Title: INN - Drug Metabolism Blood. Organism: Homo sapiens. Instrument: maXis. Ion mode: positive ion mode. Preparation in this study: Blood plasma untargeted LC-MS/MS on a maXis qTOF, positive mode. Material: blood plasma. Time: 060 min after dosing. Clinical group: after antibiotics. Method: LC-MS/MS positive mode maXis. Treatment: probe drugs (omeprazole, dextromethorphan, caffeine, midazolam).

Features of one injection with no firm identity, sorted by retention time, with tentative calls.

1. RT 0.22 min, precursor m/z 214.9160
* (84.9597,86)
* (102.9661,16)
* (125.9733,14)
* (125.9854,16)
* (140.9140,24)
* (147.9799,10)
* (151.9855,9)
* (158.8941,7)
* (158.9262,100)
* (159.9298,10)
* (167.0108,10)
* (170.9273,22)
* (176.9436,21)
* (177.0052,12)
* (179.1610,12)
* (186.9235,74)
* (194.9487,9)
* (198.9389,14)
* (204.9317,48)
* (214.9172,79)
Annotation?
Likely inorganic or metal-containing ion.

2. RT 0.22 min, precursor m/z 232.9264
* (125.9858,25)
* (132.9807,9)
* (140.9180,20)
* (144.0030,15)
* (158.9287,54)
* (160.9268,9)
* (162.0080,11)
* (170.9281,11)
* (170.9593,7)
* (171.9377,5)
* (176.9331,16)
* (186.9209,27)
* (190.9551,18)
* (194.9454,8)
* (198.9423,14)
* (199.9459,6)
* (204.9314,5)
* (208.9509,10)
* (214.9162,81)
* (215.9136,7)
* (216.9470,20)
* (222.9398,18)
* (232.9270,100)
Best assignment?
Likely inorganic or metal-containing ion. A better scan would help confirm this.

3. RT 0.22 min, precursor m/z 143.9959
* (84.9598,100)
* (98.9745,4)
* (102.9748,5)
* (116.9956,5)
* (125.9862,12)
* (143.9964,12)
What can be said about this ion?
Likely inorganic or metal-containing ion.

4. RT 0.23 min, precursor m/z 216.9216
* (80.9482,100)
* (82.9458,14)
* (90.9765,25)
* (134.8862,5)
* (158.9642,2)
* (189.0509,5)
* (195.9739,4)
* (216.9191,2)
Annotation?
Likely salt cluster ion: C2O2ClF3Na3+.

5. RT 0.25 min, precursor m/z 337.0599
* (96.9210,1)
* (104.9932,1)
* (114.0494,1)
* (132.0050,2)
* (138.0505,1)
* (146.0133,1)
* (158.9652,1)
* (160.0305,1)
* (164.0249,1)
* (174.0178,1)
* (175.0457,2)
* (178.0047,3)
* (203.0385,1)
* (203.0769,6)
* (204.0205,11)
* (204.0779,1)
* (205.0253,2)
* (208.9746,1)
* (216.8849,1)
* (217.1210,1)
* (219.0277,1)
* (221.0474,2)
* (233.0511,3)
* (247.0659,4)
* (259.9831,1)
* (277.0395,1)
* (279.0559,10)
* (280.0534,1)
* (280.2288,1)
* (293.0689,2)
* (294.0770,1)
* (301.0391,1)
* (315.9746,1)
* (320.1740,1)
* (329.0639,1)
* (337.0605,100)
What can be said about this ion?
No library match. Formula candidates: C13H13N4O5S+ (score 0.21, explains 93%). Losses from the precursor: CO2 to 293.0689, C2H4O2 to 277.0395.

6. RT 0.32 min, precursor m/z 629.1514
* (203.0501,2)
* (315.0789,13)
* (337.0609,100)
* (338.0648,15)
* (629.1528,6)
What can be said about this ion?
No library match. Formula candidates: C30H29O15+ (score 0.31, explains 95%).

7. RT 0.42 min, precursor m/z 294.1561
* (114.0545,4)
* (132.0651,27) = C5H10NO3+
* (160.0602,100) = C6H10NO4+
* (161.0644,2)
* (247.0941,2)
* (276.1420,4) = C12H22NO6+ (loss of H2O)
Annotation?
Likely formula C12H23NO7 ([M+H]+, ion C12H24NO7+). Class: Carboxylic acids and derivatives.

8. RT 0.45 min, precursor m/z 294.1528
* (88.0403,2)
* (132.0652,27) = C5H10NO3+
* (160.0602,100) = C6H10NO4+
* (161.0636,7)
* (247.0939,2)
* (276.1426,5) = C12H22NO6+ (loss of H2O)
What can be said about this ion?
Likely formula C12H23NO7 ([M+H]+, ion C12H24NO7+). Class: Carboxylic acids and derivatives.

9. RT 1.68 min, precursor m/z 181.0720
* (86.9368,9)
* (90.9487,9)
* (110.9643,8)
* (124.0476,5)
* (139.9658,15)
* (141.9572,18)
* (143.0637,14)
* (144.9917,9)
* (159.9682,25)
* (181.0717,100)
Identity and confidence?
Composition C7H9N4O2+; not identified further. A better scan would help confirm this.

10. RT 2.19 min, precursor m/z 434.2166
* (135.0028,1)
* (159.0818,1)
* (172.8825,1)
* (199.1088,3)
* (200.1077,1)
* (201.1209,1)
* (219.0223,1)
* (227.1420,1)
* (228.1269,1)
* (243.1371,1) = C16H19O2+
* (258.1841,30) = C17H24NO+
* (259.1862,10)
* (260.1926,2)
* (268.9355,1)
* (337.0657,1)
* (370.1522,1)
* (373.3684,1)
* (378.8245,1)
* (392.9553,1)
* (394.9464,2)
* (426.1505,1)
* (432.6635,1)
* (434.2187,100) = precursor
What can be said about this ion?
Tentative composition C23H32NO7+. A better scan would help confirm this.
Possible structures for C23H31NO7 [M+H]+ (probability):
- dextrorphan O-glucuronide, CN1CCC23CCCCC2C1Cc1ccc(OC2OC(C(=O)O)C(O)C(O)C2O)cc13: 0.24
- CN1CCC23CCC1CC2CCc1ccc(OC2OC(C(=O)O)C(O)C(O)C2O)cc13: 0.03
- something else: 0.73

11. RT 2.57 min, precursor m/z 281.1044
* (120.0777,7)
* (134.1012,6)
* (178.0396,7)
* (180.0223,60) = C9H7ClNO+
* (181.0197,7)
* (182.0166,19)
* (183.0228,7)
* (184.9475,7)
* (194.0367,4)
* (206.9389,6)
* (211.9870,4)
* (220.9318,7)
* (221.8468,9)
* (222.0315,100) = C11H9ClNO2+ (loss of C3H9N)
* (223.0318,32)
* (223.9680,4)
* (224.0237,22)
* (265.9810,19)
* (281.1064,54) = precursor
Annotation?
Tentative composition C14H18ClN2O2+. A better scan would help confirm this.

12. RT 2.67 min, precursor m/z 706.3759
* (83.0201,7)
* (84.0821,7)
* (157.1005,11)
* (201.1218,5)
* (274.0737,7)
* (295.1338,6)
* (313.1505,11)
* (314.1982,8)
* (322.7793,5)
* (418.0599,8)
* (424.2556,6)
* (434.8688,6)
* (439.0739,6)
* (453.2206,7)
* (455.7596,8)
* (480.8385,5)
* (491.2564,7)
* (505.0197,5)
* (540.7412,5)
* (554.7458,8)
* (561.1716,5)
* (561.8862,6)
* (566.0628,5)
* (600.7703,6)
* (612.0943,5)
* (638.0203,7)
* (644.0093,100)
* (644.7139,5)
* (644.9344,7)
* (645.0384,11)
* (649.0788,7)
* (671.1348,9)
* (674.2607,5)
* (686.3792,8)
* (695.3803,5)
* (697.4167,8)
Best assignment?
Tentative composition C31H53N7NaO10+. Another ion of the same compound would help confirm this. Much of the strong signal is not assigned to this ion.

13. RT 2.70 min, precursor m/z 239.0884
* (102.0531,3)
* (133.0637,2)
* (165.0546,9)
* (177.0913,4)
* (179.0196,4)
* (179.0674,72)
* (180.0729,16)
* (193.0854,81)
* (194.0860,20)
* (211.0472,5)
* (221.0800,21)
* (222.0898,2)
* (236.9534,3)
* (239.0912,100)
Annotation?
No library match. Formula candidates: C6H16N4O4P+ (score 0.14, explains 73%); C10H16NaO5+ (score 0.11, explains 57%). Losses from the precursor: C2H4O2 to 179.0674.

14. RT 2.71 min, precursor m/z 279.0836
* (145.0616,4) = C8H10NaO+
* (193.1204,6)
* (215.0334,5)
* (227.0151,6)
* (227.9869,4)
* (235.0934,3) = C11H16NaO4+ (loss of CO2)
* (261.0718,33) = C12H14NaO5+ (loss of H2O)
* (262.0811,5)
* (269.0737,7)
* (279.0813,100) = precursor
Best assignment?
Tentative composition C12H16NaO6+. A better scan would help confirm this.

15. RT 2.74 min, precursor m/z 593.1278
* (119.0849,9)
* (129.0963,9)
* (133.0614,8) = C7H10NaO+
* (167.0894,11) = C10H15S+
* (196.9865,11)
* (220.9958,9) = C3H9O9S+
* (295.1479,9)
* (306.1765,6)
* (319.1237,5)
* (321.1399,5) = C14H25O6S+
* (336.1253,6)
* (337.1389,100) = C19H22NaO4+
* (338.1407,27)
* (339.1497,13)
* (350.9315,5)
* (388.8793,6)
* (417.1011,18)
* (418.1181,9)
* (435.0776,5) = C20H19O9S+
* (444.9195,6)
* (462.9751,7)
* (470.1172,6)
* (471.0849,11) = C21H20NaO11+
* (493.1433,5)
* (513.1707,61) = C25H30NaO10+ (loss of SO3)
* (514.1773,16)
* (515.1026,9)
* (527.9939,8)
* (531.9765,8)
* (543.2563,9)
* (543.8328,4)
* (563.0108,6)
* (573.1688,8)
* (590.2902,6)
Which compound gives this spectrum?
Tentative composition C25H30NaO13S+.
